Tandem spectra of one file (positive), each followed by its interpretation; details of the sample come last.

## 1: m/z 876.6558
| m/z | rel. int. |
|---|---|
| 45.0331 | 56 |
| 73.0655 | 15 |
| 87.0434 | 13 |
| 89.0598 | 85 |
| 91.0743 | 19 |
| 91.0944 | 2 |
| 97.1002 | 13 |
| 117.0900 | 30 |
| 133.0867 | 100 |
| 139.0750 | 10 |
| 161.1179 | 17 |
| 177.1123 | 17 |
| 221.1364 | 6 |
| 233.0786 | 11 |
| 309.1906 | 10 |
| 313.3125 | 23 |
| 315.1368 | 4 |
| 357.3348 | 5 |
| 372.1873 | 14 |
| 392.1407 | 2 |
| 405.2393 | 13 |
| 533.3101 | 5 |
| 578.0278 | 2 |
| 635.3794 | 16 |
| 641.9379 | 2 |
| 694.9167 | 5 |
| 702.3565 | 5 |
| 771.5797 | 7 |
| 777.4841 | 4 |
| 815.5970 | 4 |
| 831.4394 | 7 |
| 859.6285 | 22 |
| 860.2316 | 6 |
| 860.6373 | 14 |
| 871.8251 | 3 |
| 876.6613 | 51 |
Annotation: [M+NH4]+ of C44H90O15; a weak lead is CCCCCCCCCCCCCCCCOCCOCCOCCOCCOCCOCCOCCOCCOCCOCCOCCOCCOCCOCCO or something close to it. Class: Organooxygen compounds. Eluted at 14.2 min.
Annotated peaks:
- 876.6613 C44H94NO15+ precursor
- 771.5797 C40H83O13+
- 372.1873 C14H30NO10+
- 357.3348 C22H45O3+
- 315.1368 C22H19O2+
- 309.1906 C14H29O7+
- 177.1123 C8H17O4+
- 161.1179 C8H17O3+
- 139.0750 C8H11O2+
- 133.0867 C6H13O3+
- 97.1002 C7H13+
- 89.0598 C4H9O2+
- 87.0434 C4H7O2+
- 73.0655 C4H9O+
- 45.0331 C2H5O+
Possible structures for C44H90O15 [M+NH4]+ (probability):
- CCCCCCCCCCCCCCCCOCCOCCOCCOCCOCCOCCOCCOCCOCCOCCOCCOCCOCCOCCO (0.27)
- something else (0.73)

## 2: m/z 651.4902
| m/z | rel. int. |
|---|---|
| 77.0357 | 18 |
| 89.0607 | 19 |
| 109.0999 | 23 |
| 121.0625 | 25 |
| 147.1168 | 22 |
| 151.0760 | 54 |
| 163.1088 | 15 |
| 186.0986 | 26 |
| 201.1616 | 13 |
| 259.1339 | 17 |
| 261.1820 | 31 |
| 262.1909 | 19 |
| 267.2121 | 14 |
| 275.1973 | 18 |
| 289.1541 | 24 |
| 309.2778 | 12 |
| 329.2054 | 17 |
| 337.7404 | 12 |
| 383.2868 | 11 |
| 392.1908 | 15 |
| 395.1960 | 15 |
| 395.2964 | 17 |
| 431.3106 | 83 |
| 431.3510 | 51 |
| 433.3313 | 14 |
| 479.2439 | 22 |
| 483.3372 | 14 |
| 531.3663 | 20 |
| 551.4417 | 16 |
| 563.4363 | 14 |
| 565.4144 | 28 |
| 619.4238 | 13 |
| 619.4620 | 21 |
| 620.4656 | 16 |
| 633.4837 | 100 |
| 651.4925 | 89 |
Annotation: Neutral losses: H2O to 633.4837. Low-mass fragments fit 151.0760 C9H11O2+, 147.1168 C11H15+. No formula scored well. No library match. Eluted at 14.2 min.

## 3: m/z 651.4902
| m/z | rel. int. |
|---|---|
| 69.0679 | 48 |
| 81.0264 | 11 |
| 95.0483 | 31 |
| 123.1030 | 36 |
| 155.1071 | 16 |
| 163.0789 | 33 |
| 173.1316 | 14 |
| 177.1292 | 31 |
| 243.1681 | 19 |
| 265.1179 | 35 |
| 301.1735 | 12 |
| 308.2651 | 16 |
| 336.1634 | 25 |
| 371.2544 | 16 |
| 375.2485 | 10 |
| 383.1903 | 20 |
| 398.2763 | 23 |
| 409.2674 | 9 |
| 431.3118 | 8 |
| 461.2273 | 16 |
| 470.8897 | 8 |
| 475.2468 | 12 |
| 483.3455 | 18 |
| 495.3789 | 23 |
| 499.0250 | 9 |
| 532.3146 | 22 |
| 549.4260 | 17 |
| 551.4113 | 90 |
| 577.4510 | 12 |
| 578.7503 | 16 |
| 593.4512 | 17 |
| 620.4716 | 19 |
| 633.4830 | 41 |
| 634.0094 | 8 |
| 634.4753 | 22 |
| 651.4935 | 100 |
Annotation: Neutral losses: H2O to 633.4830. Low-mass fragments fit 155.1071 C9H15O2+. No formula scored well. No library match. Eluted at 14.3 min.

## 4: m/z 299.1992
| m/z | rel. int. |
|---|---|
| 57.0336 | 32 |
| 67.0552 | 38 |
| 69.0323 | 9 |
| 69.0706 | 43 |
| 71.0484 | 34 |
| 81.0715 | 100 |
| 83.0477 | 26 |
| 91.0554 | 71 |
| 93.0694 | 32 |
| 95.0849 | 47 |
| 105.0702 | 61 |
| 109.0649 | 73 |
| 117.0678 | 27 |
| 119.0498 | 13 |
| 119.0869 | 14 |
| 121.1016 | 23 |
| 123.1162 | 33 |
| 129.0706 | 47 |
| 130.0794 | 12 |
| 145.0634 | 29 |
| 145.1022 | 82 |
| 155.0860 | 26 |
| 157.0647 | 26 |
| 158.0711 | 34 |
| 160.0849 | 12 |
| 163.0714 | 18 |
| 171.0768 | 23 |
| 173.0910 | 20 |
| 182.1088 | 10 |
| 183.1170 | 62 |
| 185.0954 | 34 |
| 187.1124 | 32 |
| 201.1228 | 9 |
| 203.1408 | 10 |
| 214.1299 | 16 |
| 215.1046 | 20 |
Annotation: Ion formula C20H27O2+; adduct and structure open. Eluted at 14.3 min.
Annotated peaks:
- 187.1124 C13H15O+
- 185.0954 C13H13O+
- 183.1170 C14H15+
- 157.0647 C11H9O+
- 155.0860 C12H11+
- 145.1022 C11H13+
- 129.0706 C10H9+
- 123.1162 C9H15+
- 119.0498 C8H7O+
- 109.0649 C7H9O+
- 105.0702 C8H9+
- 95.0849 C7H11+
- 93.0694 C7H9+
- 71.0484 C4H7O+
- 69.0706 C5H9+
- 67.0552 C5H7+
- 57.0336 C3H5O+
Possible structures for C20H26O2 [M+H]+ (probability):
- norethindrone, C#CC1(O)CCC2C3CC=C4CC(=O)CCC4C3CCC21C (0.13)
- Norethynodrel, C#CC1(O)CCC2C3CCC4=C(CCC(=O)C4)C3CCC21C (0.09)
- C#CC1(O)CC2C3CCC4=CC(=O)CCC4C3CCC2(C)C1 (0.06)
- C#CC12CCC3C4CCC(=O)C=C4CCC3C1CCC2(C)O (0.06)
- something else (0.66)

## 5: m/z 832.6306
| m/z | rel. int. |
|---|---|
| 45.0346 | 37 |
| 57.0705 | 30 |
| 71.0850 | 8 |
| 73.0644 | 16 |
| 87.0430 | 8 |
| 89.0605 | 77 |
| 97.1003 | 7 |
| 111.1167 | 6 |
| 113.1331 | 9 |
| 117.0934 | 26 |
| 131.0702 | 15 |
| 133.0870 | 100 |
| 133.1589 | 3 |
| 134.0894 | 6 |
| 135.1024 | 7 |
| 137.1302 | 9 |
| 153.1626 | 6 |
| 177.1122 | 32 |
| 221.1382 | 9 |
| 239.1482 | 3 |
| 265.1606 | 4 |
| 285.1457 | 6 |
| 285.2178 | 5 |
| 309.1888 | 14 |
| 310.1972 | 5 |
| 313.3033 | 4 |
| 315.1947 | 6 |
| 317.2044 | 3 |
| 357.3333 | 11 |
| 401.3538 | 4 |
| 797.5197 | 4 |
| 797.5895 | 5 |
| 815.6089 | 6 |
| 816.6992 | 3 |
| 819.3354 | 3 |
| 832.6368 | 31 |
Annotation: Tentative composition C42H90NO14+. A better scan would help confirm this. Eluted at 14.3 min.
Annotated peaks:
- 832.6368 C42H90NO14+ precursor
- 815.6089 C42H87O14+ loss of NH3
- 315.1947 C20H27O3+
- 221.1382 C10H21O5+
- 177.1122 C8H17O4+
- 135.1024 C6H15O3+
- 133.0870 C6H13O3+
- 131.0702 C6H11O3+
- 113.1331 C8H17+
- 111.1167 C8H15+
- 97.1003 C7H13+
- 89.0605 C4H9O2+
- 73.0644 C4H9O+
- 71.0850 C5H11+
- 57.0705 C4H9+
Possible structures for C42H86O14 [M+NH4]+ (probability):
- CCCCCCCCCCCCCCCCOCCOCCOCCOCCOCCOCCOCCOCCOCCOCCOCCOCCOCCO (0.28)
- something else (0.72)

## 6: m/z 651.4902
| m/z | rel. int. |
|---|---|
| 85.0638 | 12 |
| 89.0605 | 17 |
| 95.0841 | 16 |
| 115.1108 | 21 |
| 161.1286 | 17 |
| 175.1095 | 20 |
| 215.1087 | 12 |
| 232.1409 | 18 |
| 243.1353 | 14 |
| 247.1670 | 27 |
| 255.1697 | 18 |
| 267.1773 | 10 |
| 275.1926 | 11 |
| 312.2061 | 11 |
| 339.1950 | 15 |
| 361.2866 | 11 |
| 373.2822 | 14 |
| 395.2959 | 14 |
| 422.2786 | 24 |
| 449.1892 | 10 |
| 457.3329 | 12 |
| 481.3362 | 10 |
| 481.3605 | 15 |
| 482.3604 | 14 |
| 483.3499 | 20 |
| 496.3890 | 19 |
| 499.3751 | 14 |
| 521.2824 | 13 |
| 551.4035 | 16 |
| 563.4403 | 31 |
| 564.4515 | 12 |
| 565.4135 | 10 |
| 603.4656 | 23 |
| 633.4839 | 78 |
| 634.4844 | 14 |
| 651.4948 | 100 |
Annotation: Neutral losses: H2O to 633.4839. Low-mass fragments fit 161.1286 C7H17N2O2+, 89.0605 C4H9O2+. No formula scored well. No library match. Eluted at 14.3 min.

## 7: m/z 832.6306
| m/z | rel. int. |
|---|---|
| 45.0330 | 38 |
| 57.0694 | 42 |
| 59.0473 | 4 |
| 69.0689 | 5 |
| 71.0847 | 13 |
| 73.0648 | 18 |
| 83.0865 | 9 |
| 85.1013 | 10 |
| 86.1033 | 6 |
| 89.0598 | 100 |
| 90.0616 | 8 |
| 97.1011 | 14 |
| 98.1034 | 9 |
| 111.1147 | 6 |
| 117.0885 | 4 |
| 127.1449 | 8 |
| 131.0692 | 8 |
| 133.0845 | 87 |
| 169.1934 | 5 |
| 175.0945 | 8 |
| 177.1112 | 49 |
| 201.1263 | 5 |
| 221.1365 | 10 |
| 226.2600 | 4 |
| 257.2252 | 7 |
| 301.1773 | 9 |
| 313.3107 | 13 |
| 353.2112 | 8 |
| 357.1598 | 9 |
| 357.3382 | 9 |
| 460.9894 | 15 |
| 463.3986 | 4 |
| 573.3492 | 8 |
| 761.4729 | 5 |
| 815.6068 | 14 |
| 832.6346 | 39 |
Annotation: Tentative composition C42H90NO14+. A better scan would help confirm this. Eluted at 14.3 min.
Annotated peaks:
- 832.6346 C42H90NO14+ precursor
- 815.6068 C42H87O14+ loss of NH3
- 463.3986 C26H55O6+
- 353.2112 C23H29O3+
- 313.3107 C20H41O2+
- 97.1011 C7H13+
- 89.0598 C4H9O2+
- 85.1013 C6H13+
- 83.0865 C6H11+
- 73.0648 C4H9O+
- 71.0847 C5H11+
- 69.0689 C5H9+
- 57.0694 C4H9+
- 45.0330 C2H5O+
Possible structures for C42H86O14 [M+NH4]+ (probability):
- CCCCCCCCCCCCCCCCOCCOCCOCCOCCOCCOCCOCCOCCOCCOCCOCCOCCOCCO (0.28)
- something else (0.72)

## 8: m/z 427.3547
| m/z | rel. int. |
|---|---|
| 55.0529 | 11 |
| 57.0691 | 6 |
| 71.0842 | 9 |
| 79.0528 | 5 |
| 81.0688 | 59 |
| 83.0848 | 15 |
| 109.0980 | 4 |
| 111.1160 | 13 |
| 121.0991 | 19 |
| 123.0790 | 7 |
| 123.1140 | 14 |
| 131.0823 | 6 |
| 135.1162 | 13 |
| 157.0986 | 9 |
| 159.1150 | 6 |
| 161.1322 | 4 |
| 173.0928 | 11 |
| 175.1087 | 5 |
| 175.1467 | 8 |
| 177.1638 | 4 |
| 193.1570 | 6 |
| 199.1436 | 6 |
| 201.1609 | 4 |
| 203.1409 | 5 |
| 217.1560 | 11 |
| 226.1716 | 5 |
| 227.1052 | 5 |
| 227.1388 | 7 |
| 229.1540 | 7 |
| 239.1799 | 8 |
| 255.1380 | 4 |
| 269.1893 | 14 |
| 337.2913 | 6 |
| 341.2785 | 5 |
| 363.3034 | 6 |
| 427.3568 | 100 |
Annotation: Tentative composition C29H47O2+. Eluted at 14.3 min.

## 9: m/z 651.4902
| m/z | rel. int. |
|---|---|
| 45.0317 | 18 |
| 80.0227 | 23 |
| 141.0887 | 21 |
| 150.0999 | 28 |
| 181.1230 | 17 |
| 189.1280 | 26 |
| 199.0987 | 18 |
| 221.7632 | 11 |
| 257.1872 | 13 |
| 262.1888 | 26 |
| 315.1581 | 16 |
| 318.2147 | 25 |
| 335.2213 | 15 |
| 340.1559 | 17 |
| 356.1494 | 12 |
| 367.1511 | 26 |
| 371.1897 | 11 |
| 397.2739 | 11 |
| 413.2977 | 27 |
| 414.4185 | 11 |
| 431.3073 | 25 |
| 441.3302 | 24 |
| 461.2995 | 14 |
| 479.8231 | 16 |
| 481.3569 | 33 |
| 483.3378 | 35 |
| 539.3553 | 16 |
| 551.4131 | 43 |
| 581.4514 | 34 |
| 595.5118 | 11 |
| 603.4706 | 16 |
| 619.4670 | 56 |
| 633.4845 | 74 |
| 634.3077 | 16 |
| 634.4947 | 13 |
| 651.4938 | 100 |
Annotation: Neutral losses: H2O to 633.4845, CH4O to 619.4670. No formula scored well. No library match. Eluted at 14.3 min.

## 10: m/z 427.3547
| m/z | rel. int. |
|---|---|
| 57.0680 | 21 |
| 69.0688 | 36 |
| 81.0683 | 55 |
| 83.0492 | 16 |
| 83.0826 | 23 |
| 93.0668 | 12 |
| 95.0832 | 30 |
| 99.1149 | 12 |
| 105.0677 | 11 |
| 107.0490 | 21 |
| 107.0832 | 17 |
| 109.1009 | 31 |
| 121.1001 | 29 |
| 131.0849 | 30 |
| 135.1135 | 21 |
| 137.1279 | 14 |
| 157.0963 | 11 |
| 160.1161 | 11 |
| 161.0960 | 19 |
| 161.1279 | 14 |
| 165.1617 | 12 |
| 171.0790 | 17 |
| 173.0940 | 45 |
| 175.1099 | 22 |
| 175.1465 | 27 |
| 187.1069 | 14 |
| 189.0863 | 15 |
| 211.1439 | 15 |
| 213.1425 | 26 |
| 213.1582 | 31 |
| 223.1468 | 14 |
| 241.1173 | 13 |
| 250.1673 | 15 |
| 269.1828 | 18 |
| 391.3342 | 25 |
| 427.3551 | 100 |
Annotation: Tentative composition C29H47O2+. Some main peaks are unassigned, so the spectrum may be mixed. Eluted at 14.3 min.

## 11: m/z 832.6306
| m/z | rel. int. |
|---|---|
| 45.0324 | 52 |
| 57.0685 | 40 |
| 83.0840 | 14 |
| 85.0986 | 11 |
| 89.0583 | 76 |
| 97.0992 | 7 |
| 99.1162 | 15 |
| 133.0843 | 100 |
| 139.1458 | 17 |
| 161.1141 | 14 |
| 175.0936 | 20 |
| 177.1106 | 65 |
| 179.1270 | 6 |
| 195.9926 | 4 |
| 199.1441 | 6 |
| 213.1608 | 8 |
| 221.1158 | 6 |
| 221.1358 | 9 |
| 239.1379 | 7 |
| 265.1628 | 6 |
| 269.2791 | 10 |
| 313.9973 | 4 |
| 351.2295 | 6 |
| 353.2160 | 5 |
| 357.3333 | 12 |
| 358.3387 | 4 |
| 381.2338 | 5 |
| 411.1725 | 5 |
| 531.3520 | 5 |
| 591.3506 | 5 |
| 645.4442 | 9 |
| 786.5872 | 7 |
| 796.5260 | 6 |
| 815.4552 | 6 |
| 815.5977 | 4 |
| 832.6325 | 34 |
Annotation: Tentative composition C42H90NO14+. Eluted at 14.3 min.

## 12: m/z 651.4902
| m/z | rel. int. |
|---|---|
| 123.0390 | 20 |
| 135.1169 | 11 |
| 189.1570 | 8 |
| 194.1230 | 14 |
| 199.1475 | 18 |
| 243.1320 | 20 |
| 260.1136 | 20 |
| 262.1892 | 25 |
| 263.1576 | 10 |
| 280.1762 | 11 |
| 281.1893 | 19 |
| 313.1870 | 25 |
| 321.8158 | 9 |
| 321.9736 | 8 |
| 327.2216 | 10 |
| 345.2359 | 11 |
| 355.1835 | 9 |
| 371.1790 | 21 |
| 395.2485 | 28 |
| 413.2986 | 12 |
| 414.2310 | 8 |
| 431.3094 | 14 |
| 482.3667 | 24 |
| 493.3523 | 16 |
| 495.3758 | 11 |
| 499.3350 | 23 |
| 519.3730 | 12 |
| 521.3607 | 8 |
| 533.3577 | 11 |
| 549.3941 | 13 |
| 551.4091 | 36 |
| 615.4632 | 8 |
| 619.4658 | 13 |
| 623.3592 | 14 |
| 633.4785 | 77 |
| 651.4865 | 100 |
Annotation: Neutral losses: CH4O to 619.4658. Low-mass fragments fit 135.1169 C10H15+. No formula scored well. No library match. Eluted at 14.3 min.

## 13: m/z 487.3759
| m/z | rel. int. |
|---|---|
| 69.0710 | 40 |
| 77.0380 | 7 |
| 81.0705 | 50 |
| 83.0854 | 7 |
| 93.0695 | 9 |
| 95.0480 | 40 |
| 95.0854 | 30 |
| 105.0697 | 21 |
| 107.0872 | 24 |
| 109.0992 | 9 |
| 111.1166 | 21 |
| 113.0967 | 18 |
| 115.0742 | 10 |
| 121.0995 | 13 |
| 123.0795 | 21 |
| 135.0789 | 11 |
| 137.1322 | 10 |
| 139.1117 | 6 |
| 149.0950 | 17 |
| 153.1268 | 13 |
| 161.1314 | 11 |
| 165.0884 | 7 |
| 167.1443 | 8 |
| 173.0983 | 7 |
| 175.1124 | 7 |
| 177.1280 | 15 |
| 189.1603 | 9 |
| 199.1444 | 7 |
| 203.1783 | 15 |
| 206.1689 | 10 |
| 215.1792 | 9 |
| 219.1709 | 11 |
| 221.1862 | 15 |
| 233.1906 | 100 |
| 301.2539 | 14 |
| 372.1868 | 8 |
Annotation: Tentative composition C31H51O4+. Eluted at 14.3 min.
Annotated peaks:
- 301.2539 C21H33O+
- 233.1906 C16H25O+
- 215.1792 C16H23+
- 177.1280 C12H17O+
- 175.1124 C12H15O+
- 153.1268 C10H17O+
- 139.1117 C9H15O+
- 137.1322 C10H17+
- 113.0967 C7H13O+
- 111.1166 C8H15+
- 105.0697 C8H9+
- 95.0854 C7H11+
- 93.0695 C7H9+
- 83.0854 C6H11+
- 81.0705 C6H9+
- 77.0380 C6H5+

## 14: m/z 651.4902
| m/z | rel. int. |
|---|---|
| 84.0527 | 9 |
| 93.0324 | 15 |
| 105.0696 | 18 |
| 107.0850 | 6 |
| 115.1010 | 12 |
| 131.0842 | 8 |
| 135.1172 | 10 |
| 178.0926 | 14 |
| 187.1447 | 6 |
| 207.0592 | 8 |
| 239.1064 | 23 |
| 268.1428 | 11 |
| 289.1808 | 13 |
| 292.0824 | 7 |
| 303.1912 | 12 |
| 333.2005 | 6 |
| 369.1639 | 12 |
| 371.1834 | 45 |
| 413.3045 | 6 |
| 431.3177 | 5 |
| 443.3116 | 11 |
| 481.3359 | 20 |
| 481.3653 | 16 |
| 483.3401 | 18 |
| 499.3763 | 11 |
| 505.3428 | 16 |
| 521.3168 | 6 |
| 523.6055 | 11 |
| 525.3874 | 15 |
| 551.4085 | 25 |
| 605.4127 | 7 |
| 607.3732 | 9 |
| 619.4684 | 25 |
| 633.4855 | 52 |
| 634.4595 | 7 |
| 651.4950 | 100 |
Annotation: Neutral losses: CH4O to 619.4684. Low-mass fragments fit 135.1172 C10H15+, 107.0850 C8H11+, 105.0696 C8H9+. No formula scored well. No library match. Eluted at 14.3 min.

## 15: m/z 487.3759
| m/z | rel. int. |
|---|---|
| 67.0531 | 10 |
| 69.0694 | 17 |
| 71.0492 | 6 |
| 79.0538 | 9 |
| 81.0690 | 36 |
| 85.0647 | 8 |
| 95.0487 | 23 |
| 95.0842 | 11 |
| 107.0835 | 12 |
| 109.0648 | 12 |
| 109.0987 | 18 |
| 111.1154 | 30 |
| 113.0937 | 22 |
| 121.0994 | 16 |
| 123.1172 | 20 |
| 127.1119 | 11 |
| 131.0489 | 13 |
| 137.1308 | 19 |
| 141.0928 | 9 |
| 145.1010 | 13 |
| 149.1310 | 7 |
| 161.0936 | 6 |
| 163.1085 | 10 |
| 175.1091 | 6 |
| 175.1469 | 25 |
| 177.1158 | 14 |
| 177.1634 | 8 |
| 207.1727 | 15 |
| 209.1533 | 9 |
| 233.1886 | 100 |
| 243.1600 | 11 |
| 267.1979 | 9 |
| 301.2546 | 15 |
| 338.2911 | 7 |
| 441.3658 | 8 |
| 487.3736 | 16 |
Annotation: Ion formula C31H51O4+; adduct and structure open. Eluted at 14.3 min.

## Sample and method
Species: Sandwithia guyanensis
Instrument: 6520 Quadrupole Time-of-Flight LC/MS
Preparation in this study: Bark extract fractionated chromatographically; fractions analysed by LC-MS/MS in positive mode on an Agilent 6520 QTOF.
Sample metadata: fraction: F5; material: bark
Data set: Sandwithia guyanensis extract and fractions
